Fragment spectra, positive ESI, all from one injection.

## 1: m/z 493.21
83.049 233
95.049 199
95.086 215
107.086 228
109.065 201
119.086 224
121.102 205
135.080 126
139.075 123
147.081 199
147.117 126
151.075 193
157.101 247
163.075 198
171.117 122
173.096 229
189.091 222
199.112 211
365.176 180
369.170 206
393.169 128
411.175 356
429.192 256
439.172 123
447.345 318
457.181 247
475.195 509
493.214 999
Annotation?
Small ions: 171.117 C13H15+, 147.117 C11H15+, 135.080 C9H11O+, 121.102 C9H13+, 119.086 C9H11+, 109.065 C7H9O+, 107.086 C8H11+, 95.086 C7H11+, 95.049 C6H7O+, 83.049 C5H7O+. No confident formula. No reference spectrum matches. Retention 6.0 min.

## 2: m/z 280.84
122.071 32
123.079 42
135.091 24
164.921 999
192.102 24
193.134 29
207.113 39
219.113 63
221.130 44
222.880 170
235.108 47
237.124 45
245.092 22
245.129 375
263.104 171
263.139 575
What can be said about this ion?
Reads as inorganic or metal-containing ion. Estimated probability 0.80. Retention 0.6 min.

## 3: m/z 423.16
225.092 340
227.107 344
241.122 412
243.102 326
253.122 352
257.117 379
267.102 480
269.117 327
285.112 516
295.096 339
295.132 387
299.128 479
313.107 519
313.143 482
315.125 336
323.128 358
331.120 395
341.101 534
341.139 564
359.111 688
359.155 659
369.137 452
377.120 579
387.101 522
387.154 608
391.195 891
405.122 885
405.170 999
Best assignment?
Reads as metal adduct ion. Estimated probability 0.58. Retention 3.7 min.

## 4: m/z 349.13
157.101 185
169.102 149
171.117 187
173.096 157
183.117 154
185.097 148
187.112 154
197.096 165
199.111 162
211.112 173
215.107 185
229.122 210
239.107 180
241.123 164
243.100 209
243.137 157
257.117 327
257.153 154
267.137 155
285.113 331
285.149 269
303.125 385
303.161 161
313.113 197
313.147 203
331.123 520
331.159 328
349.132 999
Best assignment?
Small ions: 171.117 C13H15+, 169.102 C13H13+. No confident formula. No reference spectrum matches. Retention 3.9 min.

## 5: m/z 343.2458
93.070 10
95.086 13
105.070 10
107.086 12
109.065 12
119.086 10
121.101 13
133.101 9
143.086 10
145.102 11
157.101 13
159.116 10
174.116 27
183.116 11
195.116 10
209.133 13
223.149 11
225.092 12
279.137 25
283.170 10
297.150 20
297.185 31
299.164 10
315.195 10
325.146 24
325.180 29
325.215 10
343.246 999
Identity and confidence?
Small ions: 159.116 C12H15+, 143.086 C11H11+, 133.101 C10H13+, 121.101 C9H13+, 119.086 C9H11+, 109.065 C7H9O+, 105.070 C8H9+, 95.086 C7H11+, 93.070 C7H9+. No confident formula. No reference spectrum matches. Retention 8.1 min.

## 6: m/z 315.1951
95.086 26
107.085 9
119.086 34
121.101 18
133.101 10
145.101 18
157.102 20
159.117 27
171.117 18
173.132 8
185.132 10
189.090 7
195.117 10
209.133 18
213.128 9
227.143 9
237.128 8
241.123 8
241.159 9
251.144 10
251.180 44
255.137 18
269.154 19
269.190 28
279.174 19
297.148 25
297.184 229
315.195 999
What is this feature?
Small ions: 171.117 C13H15+, 159.117 C12H15+, 121.101 C9H13+, 119.086 C9H11+, 95.086 C7H11+. No confident formula. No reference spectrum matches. Retention 8.7 min.

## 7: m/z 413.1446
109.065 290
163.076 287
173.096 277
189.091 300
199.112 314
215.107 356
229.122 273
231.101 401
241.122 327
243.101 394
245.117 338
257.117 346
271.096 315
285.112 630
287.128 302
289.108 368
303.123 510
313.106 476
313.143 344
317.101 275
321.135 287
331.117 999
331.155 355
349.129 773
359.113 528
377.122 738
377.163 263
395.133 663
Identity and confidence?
Small ions: 109.065 C7H9O+. No confident formula. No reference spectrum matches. Retention 3.7 min.

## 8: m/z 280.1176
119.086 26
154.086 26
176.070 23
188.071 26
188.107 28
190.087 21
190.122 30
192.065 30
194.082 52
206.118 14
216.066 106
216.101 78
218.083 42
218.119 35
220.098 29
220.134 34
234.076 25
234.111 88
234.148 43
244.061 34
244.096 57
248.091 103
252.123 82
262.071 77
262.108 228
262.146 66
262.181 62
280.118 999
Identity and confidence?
Small ions: 154.086 C8H12NO2+, 119.086 C9H11+. No confident formula. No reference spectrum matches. Retention 2.9 min.

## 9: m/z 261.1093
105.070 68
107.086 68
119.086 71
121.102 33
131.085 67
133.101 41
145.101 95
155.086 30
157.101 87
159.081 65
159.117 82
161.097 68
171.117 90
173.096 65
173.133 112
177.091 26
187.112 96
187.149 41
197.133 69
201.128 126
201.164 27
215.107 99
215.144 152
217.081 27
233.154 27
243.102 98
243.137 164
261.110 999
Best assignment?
Small ions: 159.117 C12H15+, 133.101 C10H13+, 131.085 C10H11+, 121.102 C9H13+, 119.086 C9H11+, 107.086 C8H11+, 105.070 C8H9+. No confident formula. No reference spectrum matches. Retention 7.5 min.

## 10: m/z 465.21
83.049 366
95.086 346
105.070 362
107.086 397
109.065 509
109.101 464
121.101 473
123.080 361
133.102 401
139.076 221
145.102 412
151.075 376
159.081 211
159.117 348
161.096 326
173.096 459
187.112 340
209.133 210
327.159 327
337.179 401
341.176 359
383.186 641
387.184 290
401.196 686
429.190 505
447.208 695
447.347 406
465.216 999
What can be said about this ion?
Small ions: 159.117 C12H15+, 139.076 C8H11O2+, 133.102 C10H13+, 123.080 C8H11O+, 121.101 C9H13+, 109.101 C8H13+, 109.065 C7H9O+, 107.086 C8H11+, 105.070 C8H9+, 95.086 C7H11+, 83.049 C5H7O+. No confident formula. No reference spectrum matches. Retention 6.5 min.

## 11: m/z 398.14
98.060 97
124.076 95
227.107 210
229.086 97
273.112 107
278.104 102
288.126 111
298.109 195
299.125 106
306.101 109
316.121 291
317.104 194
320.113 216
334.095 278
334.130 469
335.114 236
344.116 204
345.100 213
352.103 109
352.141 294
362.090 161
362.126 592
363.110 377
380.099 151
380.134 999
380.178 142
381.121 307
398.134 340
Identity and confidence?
Reads as metal adduct ion. Estimated probability 0.59. Retention 3.0 min.

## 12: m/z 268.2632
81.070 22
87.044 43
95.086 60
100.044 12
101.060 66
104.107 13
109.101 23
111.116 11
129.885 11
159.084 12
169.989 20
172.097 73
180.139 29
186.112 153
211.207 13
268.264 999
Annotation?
Small ions: 109.101 C8H13+, 104.107 C5H14NO+, 95.086 C7H11+, 81.070 C6H9+. No confident formula. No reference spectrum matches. Retention 9.6 min.

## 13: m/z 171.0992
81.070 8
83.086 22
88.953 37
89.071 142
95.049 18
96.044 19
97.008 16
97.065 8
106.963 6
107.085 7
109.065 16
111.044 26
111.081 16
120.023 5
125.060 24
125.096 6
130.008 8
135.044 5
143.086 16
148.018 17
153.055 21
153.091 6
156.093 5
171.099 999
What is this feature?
Small ions: 125.060 C7H9O2+, 111.044 C6H7O2+, 97.065 C6H9O+, 96.044 C5H6NO+, 95.049 C6H7O+. No confident formula. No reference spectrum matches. Retention 3.1 min.

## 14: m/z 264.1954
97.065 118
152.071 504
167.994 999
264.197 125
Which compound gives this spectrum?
Small ions: 152.071 C8H10NO2+, 97.065 C6H9O+. No confident formula. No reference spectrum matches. Retention 9.9 min.

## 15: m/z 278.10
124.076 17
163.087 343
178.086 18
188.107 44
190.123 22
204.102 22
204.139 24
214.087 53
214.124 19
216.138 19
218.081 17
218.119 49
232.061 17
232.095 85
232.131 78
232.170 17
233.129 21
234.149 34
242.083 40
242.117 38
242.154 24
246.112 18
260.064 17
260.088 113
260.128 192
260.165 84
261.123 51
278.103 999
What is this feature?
Small ions: 124.076 C7H10NO+. No confident formula. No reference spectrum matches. Retention 3.0 min.

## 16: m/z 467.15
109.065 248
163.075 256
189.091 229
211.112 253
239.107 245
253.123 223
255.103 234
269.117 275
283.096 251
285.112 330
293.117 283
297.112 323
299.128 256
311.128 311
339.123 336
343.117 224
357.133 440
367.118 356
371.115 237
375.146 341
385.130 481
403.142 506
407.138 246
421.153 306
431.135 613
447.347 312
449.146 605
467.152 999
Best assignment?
Small ions: 109.065 C7H9O+. No confident formula. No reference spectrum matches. Retention 3.7 min.

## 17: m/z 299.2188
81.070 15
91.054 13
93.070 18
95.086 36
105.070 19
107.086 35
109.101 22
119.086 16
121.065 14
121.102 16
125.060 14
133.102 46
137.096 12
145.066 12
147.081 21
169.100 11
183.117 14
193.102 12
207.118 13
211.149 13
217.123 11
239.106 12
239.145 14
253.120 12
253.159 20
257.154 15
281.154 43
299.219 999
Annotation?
Small ions: 95.086 C7H11+, 93.070 C7H9+, 91.054 C7H7+, 81.070 C6H9+. No confident formula. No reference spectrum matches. Retention 8.0 min.

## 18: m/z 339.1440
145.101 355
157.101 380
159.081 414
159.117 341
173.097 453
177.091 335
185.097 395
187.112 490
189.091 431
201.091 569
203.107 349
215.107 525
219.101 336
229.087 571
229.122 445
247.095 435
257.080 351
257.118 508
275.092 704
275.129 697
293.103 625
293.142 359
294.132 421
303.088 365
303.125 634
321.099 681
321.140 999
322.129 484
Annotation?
Small ions: 159.117 C12H15+. No confident formula. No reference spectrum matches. Retention 3.5 min.

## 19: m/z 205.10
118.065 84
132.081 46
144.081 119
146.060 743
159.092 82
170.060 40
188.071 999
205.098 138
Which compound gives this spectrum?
No confident formula. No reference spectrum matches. Retention 2.6 min.

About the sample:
Source given for the study: environmental samples
MS platform: Q Exactive
This injection: method: C18 reverse phase, positive ESI, Q Exactive; material: seawater dissolved organic matter; extract: PPL solid-phase extraction, methanol elution; latitude and longitude as deposited: 34.85 N, 121.51 W
Study: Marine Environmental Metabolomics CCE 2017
